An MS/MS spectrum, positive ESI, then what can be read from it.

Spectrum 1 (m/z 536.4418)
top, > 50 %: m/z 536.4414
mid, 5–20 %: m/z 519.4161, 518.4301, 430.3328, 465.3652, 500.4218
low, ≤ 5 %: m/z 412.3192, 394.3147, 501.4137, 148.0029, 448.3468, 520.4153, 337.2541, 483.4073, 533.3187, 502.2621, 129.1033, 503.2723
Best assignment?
The ion is C31H58N3O4+. A better scan would help confirm this. Elutes at 242 s.

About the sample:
Organism: Mus musculus
MS platform: maXis
Sample metadata: latitude and longitude as deposited: 34.15 N, 118.14 W; time: post-injection day 5; genotype: ChAT-Cre; material: fecal pellet; extract: 50% methanol; method: C18 UHPLC maXis positive; treatment: control (no stimulation)
Dataset: Caltech - Metabolomics Mouse Gut Samples
